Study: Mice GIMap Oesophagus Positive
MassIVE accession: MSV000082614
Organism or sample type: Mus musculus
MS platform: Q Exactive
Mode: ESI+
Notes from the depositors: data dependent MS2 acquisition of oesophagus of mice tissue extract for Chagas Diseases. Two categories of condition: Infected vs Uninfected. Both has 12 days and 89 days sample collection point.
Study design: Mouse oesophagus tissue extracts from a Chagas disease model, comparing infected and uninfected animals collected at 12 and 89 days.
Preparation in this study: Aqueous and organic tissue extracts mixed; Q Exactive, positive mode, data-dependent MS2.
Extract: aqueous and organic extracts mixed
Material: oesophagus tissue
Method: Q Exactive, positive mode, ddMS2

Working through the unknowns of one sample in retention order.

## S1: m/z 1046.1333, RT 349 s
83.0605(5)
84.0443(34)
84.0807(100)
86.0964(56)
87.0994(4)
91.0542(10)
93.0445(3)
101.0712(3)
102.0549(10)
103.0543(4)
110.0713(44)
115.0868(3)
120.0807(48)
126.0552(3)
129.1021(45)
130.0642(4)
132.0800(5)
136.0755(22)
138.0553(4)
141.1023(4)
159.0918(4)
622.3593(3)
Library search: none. No confident formula. Small ions: 136.0755 C8H10NO+, 129.1021 C6H13N2O+, 120.0807 C8H10N+, 110.0713 C5H8N3+, 102.0549 C4H8NO2+, 91.0542 C7H7+, 86.0964 C5H12N+, 84.0807 C5H10N+, 84.0443 C4H6NO+, 83.0605 C4H7N2+. Often a marker: 136.0755 (tyrosine immonium), 120.0807 (phenylalanine immonium), 110.0713 (histidine immonium); isomers are possible.

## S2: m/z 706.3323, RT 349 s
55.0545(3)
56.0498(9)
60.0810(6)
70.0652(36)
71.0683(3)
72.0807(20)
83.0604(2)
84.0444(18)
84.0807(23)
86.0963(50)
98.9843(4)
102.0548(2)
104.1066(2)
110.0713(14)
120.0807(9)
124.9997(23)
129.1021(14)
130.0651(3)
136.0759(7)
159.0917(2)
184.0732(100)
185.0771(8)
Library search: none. No confident formula. Small ions: 136.0759 C8H10NO+, 129.1021 C6H13N2O+, 120.0807 C8H10N+, 110.0713 C5H8N3+, 86.0963 C5H12N+, 84.0807 C5H10N+, 84.0444 C4H6NO+, 72.0807 C4H10N+, 70.0652 C4H8N+, 60.0810 C3H10N+, 56.0498 C3H6N+. Often a marker: 84.0807 (lysine or pipecolate immonium), 84.0444 (glutamate or glutamine fragment), 70.0652 (proline immonium); isomers are possible.

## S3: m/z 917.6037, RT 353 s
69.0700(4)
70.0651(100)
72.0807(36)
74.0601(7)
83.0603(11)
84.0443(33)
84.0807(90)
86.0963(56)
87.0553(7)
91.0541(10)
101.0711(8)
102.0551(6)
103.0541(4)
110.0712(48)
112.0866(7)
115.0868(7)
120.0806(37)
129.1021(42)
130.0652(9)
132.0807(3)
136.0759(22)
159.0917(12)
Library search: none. No confident formula. Small ions: 159.0917 C10H11N2+, 136.0759 C8H10NO+, 130.0652 C9H8N+, 129.1021 C6H13N2O+, 120.0806 C8H10N+, 115.0868 C5H11N2O+, 112.0866 C5H10N3+, 110.0712 C5H8N3+, 102.0551 C4H8NO2+, 101.0711 C4H9N2O+, 91.0541 C7H7+, 87.0553 C3H7N2O+, 86.0963 C5H12N+, 84.0807 C5H10N+, 84.0443 C4H6NO+, 83.0603 C4H7N2+, 74.0601 C3H8NO+, 72.0807 C4H10N+, 70.0651 C4H8N+. Often a marker: 136.0759 (tyrosine immonium), 120.0806 (phenylalanine immonium), 110.0712 (histidine immonium); isomers are possible.

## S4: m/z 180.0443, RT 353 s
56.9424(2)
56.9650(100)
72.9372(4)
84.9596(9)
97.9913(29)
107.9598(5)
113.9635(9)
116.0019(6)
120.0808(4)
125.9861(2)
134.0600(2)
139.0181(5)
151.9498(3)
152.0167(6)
Likely calcium adduct ion: CaC6H10N3O+.

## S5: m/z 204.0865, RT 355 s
56.9650(14)
60.0446(100) "C2H6NO+"
69.0336(46) "C4H5O+"
80.9449(3)
84.0444(13) "C4H6NO+"
85.0283(7) "C4H5O2+"
98.0600(4)
121.9576(8)
124.9910(10)
126.0554(13) "C6H8NO2+"
138.0549(16) "C7H8NO2+"
139.9819(10)
143.0017(28)
144.0658(4)
145.0077(9)
161.0121(20)
163.0178(7)
163.0283(6)
172.0566(17)
184.0277(3)
189.1148(4)
204.0860(13) "C8H14NO5+ (precursor)"
Ion C8H14NO5+, likely [M+H-H2O]+ of C8H15NO6; structure open. This scan alone may not settle the call.
Chance of each structure: 0.09 N-acetylglucosamine, CC(=O)NC1C(O)OC(CO)C(O)C1O as [M+H-H2O]+; 0.07 N-Acetyl-glucopyranosylamine, CC(=O)NC1OC(CO)C(O)C(O)C1O as [M+H-H2O]+; 0.06 CC(=O)NC1C(O)C(O)OC(CO)C1O as [M+H-H2O]+; 0.04 CC1=NC2C(O1)OC(CO)C(O)C2O as [M+H]+; 0.74 none of these

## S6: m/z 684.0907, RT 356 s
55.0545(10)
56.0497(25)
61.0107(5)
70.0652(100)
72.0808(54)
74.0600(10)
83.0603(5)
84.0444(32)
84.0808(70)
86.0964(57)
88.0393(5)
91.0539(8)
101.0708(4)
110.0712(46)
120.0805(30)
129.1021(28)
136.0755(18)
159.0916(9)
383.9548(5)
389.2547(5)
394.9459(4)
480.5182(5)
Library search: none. No confident formula. Small ions: 159.0916 C10H11N2+, 136.0755 C8H10NO+, 129.1021 C6H13N2O+, 120.0805 C8H10N+, 110.0712 C5H8N3+, 91.0539 C7H7+, 86.0964 C5H12N+, 84.0808 C5H10N+, 84.0444 C4H6NO+, 83.0603 C4H7N2+, 74.0600 C3H8NO+, 72.0808 C4H10N+, 70.0652 C4H8N+, 56.0497 C3H6N+, 55.0545 C4H7+. Often a marker: 136.0755 (tyrosine immonium), 120.0805 (phenylalanine immonium), 110.0712 (histidine immonium); isomers are possible.

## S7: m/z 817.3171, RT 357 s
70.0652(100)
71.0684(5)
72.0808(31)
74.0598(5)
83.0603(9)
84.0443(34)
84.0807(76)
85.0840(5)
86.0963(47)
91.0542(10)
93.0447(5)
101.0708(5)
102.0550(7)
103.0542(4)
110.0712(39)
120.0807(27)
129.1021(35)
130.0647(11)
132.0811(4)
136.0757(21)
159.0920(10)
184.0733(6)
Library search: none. No confident formula. Small ions: 159.0920 C10H11N2+, 136.0757 C8H10NO+, 130.0647 C9H8N+, 129.1021 C6H13N2O+, 120.0807 C8H10N+, 110.0712 C5H8N3+, 102.0550 C4H8NO2+, 101.0708 C4H9N2O+, 91.0542 C7H7+, 86.0963 C5H12N+, 84.0807 C5H10N+, 84.0443 C4H6NO+, 83.0603 C4H7N2+, 72.0808 C4H10N+, 70.0652 C4H8N+. Often a marker: 136.0757 (tyrosine immonium), 120.0807 (phenylalanine immonium), 110.0712 (histidine immonium); isomers are possible.

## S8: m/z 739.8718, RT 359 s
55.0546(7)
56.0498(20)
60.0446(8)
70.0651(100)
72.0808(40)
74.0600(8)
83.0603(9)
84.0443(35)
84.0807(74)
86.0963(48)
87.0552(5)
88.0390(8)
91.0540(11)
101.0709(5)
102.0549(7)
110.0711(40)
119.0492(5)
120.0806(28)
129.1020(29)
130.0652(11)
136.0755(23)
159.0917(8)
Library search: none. No confident formula. Small ions: 159.0917 C10H11N2+, 136.0755 C8H10NO+, 130.0652 C9H8N+, 129.1020 C6H13N2O+, 120.0806 C8H10N+, 110.0711 C5H8N3+, 102.0549 C4H8NO2+, 101.0709 C4H9N2O+, 91.0540 C7H7+, 88.0390 C3H6NO2+, 87.0552 C3H7N2O+, 86.0963 C5H12N+, 84.0807 C5H10N+, 84.0443 C4H6NO+, 83.0603 C4H7N2+, 74.0600 C3H8NO+, 72.0808 C4H10N+, 70.0651 C4H8N+, 60.0446 C2H6NO+, 56.0498 C3H6N+, 55.0546 C4H7+. Often a marker: 136.0755 (tyrosine immonium), 120.0806 (phenylalanine immonium), 110.0711 (histidine immonium); isomers are possible.
